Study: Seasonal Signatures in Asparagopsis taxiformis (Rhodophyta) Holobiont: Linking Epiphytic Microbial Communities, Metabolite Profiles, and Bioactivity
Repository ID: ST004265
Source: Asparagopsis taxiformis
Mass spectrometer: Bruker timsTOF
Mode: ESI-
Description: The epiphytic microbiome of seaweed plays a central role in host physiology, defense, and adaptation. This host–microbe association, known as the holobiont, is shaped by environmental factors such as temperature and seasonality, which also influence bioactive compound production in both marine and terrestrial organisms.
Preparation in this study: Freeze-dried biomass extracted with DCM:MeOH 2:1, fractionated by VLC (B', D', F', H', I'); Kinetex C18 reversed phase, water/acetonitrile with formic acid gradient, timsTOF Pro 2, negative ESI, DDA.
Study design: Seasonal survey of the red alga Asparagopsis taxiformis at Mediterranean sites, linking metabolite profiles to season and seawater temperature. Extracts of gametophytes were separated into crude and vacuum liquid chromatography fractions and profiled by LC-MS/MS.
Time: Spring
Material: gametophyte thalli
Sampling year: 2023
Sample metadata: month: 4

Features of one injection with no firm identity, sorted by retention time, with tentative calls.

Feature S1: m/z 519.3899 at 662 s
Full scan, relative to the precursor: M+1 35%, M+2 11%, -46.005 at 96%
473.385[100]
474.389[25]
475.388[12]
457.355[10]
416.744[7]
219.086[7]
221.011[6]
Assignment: Losses from the precursor: CH2O2 to 473.385. Tentative composition C28H55O8-. This scan alone may not settle the call. Estimated probability 0.82.

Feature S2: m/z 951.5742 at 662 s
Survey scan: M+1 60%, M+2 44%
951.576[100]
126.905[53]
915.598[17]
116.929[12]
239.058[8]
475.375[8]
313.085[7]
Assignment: Losses from the precursor: HCl to 915.598. Tentative composition C56H84ClO10-. Another ion of the same compound would help confirm this.

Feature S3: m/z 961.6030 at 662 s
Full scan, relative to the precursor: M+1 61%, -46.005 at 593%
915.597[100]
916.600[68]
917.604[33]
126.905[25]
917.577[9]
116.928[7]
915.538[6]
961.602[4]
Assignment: Losses from the precursor: CH2O2 to 915.597. Tentative composition C57H85O12-. Another ion of the same compound would help confirm this.

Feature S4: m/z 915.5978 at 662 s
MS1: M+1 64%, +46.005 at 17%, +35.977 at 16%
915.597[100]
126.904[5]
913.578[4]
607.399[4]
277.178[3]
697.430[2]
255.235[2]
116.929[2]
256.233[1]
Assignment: Tentative composition C56H83O10-. This scan alone may not settle the call.

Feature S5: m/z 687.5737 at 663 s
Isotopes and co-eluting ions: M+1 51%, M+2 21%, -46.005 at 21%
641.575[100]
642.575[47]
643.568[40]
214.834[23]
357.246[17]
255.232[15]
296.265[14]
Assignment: Reads as inorganic or metal-containing ion. Estimated probability 0.80.

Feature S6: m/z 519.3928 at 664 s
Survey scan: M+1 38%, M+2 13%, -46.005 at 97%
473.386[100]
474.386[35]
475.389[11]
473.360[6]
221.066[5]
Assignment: Losses from the precursor: CH2O2 to 473.386. Tentative composition C28H55O8-. This scan alone may not settle the call. Estimated probability 0.82.

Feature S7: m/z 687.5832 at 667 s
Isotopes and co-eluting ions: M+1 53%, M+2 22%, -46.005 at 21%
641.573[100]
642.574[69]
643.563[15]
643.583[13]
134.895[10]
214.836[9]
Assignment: Reads as inorganic or metal-containing ion. Estimated probability 0.80.

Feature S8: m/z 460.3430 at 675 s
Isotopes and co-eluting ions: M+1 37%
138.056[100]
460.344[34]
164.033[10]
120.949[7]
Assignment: Tentative composition C28H46NO4-. Estimated probability 0.54.
Candidates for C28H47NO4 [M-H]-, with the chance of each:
  45% CC(=CCOC(=O)CCC1=C(C)C(O)=NC1=O)CCCC(C)CCCC(C)CCCC(C)C
  55% something else

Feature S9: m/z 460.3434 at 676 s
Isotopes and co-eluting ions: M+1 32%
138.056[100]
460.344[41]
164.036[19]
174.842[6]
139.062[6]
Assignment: Fragments: 164.036 C8H6NO3-, 138.056 C7H8NO2-. Tentative composition C28H46NO4-. Estimated probability 0.54.
Candidates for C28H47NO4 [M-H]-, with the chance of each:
  45% CC(=CCOC(=O)CCC1=C(C)C(O)=NC1=O)CCCC(C)CCCC(C)CCCC(C)C
  55% something else

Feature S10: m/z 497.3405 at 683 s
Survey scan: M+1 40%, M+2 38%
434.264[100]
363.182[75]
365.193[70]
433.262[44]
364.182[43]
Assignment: Tentative composition C29H50ClO4-. Another ion of the same compound would help confirm this. Much of the strong signal is not assigned to this ion.

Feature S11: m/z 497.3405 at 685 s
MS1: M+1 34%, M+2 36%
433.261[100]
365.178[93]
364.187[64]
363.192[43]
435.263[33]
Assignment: Tentative composition C29H50ClO4-. Another ion of the same compound would help confirm this. Much of the strong signal is not assigned to this ion.

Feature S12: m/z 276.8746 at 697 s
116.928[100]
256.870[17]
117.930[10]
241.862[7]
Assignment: Reads as inorganic or metal-containing ion. Estimated probability 0.80.

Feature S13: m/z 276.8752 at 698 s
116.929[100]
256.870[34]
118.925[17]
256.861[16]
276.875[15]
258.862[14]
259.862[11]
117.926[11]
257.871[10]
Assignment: Reads as inorganic or metal-containing ion. Estimated probability 0.80.

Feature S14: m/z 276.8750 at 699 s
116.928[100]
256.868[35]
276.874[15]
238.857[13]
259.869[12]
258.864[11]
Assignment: Reads as inorganic or metal-containing ion. Estimated probability 0.80.

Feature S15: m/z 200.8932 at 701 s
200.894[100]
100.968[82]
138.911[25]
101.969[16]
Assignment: Reads as inorganic or metal-containing ion. Estimated probability 0.80.

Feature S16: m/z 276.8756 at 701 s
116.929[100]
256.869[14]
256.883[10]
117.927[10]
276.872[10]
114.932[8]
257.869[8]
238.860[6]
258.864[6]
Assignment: Reads as inorganic or metal-containing ion. Estimated probability 0.80.

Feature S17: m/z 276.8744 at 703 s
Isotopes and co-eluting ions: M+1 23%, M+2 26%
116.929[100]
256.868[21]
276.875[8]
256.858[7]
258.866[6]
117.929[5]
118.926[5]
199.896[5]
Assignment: Reads as inorganic or metal-containing ion. Estimated probability 0.80.

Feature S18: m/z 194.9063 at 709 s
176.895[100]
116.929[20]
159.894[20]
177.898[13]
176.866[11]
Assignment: Reads as inorganic or metal-containing ion. Estimated probability 0.80.

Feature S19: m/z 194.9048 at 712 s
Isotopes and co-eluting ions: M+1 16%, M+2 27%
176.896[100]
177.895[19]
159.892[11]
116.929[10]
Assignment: Reads as inorganic or metal-containing ion. Estimated probability 0.80.

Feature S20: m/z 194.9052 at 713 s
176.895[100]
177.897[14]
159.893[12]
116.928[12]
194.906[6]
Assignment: Reads as inorganic or metal-containing ion. Estimated probability 0.80.

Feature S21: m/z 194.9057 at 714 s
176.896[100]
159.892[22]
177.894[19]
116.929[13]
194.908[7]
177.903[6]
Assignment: Reads as inorganic or metal-containing ion. Estimated probability 0.80.

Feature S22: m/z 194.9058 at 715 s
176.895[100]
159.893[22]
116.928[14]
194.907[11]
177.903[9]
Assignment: Reads as inorganic or metal-containing ion. Estimated probability 0.80.

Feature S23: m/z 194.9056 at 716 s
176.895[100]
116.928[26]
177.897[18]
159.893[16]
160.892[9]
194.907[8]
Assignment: Reads as inorganic or metal-containing ion. Estimated probability 0.80.

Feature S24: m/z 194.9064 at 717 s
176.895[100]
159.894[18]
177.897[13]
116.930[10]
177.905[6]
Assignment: Reads as inorganic or metal-containing ion. Estimated probability 0.80.

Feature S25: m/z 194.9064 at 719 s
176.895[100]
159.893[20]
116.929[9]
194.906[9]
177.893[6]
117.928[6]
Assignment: Reads as inorganic or metal-containing ion. Estimated probability 0.80.
